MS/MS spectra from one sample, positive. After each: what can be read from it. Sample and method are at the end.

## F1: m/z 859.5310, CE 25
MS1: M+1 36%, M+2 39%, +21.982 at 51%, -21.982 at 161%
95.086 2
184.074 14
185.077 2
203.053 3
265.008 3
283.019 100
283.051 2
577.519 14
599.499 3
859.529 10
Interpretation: Ion formula probably C43H81NaO13P+. Retention time: 8.1 min.

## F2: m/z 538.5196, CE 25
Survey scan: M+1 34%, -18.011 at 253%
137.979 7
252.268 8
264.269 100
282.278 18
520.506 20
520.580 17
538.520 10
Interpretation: A weak lead: Cer 34:1;O2, C34H67NO3, [M+H]+. This ion alone may not settle the call. Confidence 0.66. Retention time: 8.1 min.
Annotated peaks: 264.269 C18H34N+ | 538.520 C34H68NO3+ precursor

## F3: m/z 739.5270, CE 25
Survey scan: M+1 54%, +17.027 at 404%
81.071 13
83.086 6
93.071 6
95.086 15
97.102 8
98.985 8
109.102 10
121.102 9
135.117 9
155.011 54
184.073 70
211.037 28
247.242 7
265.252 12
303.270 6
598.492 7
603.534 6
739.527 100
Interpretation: Low-mass fragments fit 135.117 C10H15+, 121.102 C9H13+, 109.102 C8H13+, 97.102 C7H13+, 95.086 C7H11+, 93.071 C7H9+, 83.086 C6H11+, 81.071 C6H9+. Retention time: 8.1 min.

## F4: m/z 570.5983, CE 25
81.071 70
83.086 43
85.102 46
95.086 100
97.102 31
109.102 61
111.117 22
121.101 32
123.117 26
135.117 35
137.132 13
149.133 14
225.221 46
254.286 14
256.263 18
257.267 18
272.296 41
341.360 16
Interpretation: Candidate ion formulas, none certain: C40H76N+, score 0.65. Under C40H76N+: fragments: 254.286 C17H36N+, 149.133 C11H17+, 137.132 C10H17+, 135.117 C10H15+, 123.117 C9H15+, 121.101 C9H13+, 111.117 C8H15+, 109.102 C8H13+, 97.102 C7H13+, 95.086 C7H11+, 85.102 C6H13+, 83.086 C6H11+, 81.071 C6H9+. The spectrum may be mixed. Retention time: 8.1 min.

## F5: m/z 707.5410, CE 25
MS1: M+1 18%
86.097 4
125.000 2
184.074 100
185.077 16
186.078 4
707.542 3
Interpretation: Likely the lipid PC 30:0 (C38H76NO8P, [M+H]+). The selected precursor is its M+1 isotope peak. Confidence 0.90. Retention time: 8.1 min.

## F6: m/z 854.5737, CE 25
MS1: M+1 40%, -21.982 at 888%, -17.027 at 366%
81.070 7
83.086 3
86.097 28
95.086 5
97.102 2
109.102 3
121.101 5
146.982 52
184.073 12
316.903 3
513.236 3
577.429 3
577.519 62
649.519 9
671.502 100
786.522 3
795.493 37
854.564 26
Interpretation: Ion formula probably C43H85NO13P+. This ion alone may not settle the call. Retention time: 8.2 min.

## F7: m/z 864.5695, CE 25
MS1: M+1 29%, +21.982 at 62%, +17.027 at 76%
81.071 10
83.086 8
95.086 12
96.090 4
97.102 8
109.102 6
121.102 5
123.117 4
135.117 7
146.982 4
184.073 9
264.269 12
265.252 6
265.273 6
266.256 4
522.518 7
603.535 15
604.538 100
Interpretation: Likely the lipid PI 36:2 (C45H83O13P, [M+H]+). The selected precursor is its M+1 isotope peak. Confidence 0.83. Retention time: 8.2 min.

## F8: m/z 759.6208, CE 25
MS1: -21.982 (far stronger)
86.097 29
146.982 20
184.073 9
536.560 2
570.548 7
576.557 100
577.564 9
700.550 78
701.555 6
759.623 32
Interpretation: Neutral losses: C3H9N to 700.550. Low-mass fragments fit 86.097 C5H12N+. Retention time: 8.2 min.

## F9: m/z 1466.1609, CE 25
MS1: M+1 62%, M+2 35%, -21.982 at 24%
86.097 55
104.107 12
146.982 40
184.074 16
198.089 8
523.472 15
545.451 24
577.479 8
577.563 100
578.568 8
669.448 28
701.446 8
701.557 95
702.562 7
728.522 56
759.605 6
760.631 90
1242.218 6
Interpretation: Low-mass fragments fit 104.107 C5H14NO+, 86.097 C5H12N+. Retention time: 8.3 min.

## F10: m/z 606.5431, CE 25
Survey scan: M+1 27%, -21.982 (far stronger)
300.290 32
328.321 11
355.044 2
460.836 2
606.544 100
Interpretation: Ion formula probably C36H73NNaO4+. Retention time: 8.3 min.

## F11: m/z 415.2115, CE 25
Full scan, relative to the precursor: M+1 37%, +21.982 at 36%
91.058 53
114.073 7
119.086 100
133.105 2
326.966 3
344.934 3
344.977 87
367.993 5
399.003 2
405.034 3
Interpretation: Ion formula probably C24H31O6+. Retention time: 8.4 min.

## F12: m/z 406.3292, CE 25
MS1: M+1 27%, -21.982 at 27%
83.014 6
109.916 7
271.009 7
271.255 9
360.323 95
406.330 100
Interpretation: Ion formula probably C23H45NNaO3+. This scan alone may not settle the call. Retention time: 8.6 min.

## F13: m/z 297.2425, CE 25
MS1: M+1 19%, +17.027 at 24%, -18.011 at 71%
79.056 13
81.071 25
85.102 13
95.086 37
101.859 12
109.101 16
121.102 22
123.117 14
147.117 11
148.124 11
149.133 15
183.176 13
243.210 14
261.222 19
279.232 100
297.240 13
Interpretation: The ion is C18H33O3+. Confidence 1.00. Retention time: 8.7 min.
Annotated peaks: 79.056 C6H7+ | 81.071 C6H9+ | 85.102 C6H13+ | 95.086 C7H11+ | 109.101 C8H13+ | 121.102 C9H13+ | 123.117 C9H15+ | 147.117 C11H15+ | 149.133 C11H17+ | 183.176 C12H23O+ | 261.222 C18H29O+ (2 H2O lost) | 297.240 C18H33O3+ precursor

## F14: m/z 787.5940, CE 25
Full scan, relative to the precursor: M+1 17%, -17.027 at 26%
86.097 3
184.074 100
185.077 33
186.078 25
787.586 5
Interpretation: Ion formula probably C43H84N2O8P+. This ion alone may not settle the call. Confidence 0.83. Retention time: 8.7 min.
Annotated peaks: 184.074 C5H15NO4P+

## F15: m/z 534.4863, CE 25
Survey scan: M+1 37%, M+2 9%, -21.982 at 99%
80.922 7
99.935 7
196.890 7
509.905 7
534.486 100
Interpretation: The ion is C32H65NNaO3+. This ion alone may not settle the call. Retention time: 8.8 min.

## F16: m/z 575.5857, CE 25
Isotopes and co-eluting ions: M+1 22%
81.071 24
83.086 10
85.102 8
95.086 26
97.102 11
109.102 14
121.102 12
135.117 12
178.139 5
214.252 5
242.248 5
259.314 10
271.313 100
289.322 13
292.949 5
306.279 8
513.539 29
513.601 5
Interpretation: Low-mass fragments fit 135.117 C10H15+, 121.102 C9H13+, 109.102 C8H13+, 97.102 C7H13+, 95.086 C7H11+, 85.102 C6H13+, 83.086 C6H11+, 81.071 C6H9+. Retention time: 8.9 min.

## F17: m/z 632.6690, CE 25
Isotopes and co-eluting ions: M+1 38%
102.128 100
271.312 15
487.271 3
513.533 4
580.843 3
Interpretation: Candidate ion formulas, none certain: C43H86NO+, score 0.09. Low-mass fragments fit 102.128 C6H16N+. Retention time: 8.9 min.

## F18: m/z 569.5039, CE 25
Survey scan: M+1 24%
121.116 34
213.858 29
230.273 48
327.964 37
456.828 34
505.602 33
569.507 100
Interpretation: Reads as inorganic or metal-containing ion. Confidence 0.65. Retention time: 8.9 min.

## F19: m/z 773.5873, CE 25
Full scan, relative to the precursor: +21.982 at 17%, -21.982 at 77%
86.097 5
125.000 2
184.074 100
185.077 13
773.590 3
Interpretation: Ion formula probably C43H83NO8P+. Retention time: 9.0 min.

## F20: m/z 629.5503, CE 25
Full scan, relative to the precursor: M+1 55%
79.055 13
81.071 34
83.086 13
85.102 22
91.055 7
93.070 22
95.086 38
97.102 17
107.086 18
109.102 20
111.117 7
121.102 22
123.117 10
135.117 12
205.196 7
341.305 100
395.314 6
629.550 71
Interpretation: Ion formula probably C41H73O4+. Confidence 0.74. Retention time: 9.0 min.
Annotated peaks: 79.055 C6H7+ | 81.071 C6H9+ | 83.086 C6H11+ | 85.102 C6H13+ | 91.055 C7H7+ | 93.070 C7H9+ | 95.086 C7H11+ | 97.102 C7H13+ | 107.086 C8H11+ | 109.102 C8H13+ | 111.117 C8H15+ | 121.102 C9H13+ | 123.117 C9H15+ | 135.117 C10H15+ | 205.196 C15H25+ | 629.550 C41H73O4+ precursor

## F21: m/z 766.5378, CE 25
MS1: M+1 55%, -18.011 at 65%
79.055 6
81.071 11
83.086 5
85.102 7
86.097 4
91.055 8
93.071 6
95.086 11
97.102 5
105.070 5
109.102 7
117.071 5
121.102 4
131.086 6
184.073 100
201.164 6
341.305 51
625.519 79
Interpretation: The ion is C43H77NO8P+. Retention time: 9.0 min.

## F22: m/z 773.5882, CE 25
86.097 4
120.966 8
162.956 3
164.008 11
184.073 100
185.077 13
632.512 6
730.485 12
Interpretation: Ion formula probably C43H83NO8P+. The spectrum may be mixed. Retention time: 9.3 min.

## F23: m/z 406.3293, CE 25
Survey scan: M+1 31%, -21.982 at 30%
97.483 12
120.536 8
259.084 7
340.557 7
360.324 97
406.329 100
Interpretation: Ion formula probably C23H45NNaO3+. This ion alone may not settle the call. Retention time: 9.3 min.

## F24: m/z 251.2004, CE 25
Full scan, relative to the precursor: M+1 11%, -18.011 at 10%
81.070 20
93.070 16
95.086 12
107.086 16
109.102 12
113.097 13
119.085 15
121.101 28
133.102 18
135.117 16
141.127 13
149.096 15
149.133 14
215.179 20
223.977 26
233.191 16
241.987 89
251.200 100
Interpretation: The ion is C16H27O2+. Confidence 0.91. Retention time: 9.4 min.
Annotated peaks: 81.070 C6H9+ | 93.070 C7H9+ | 95.086 C7H11+ | 107.086 C8H11+ | 109.102 C8H13+ | 113.097 C7H13O+ | 119.085 C9H11+ | 121.101 C9H13+ | 133.102 C10H13+ | 135.117 C10H15+ | 141.127 C9H17O+ | 149.133 C11H17+ | 233.191 C16H25O+ (H2O lost) | 251.200 C16H27O2+ precursor

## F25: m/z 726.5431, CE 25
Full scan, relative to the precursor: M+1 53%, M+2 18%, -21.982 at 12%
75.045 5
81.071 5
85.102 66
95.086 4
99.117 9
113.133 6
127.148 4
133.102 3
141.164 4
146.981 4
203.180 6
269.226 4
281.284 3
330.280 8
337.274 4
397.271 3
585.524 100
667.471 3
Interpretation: The ion is C41H77NO7P+. Retention time: 9.4 min.

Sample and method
Species: Homo sapiens
MS platform: Thermo Q Exactive Orbitrap
Run details: a blank or control run
Extract: methanol-chloroform lipid extraction
Method: positive ion mode
Medium: DMEM with 10% fetal bovine serum
Genotype: control shRNA (shNC)
Strain: RCC4
Material: renal cancer cells
Title: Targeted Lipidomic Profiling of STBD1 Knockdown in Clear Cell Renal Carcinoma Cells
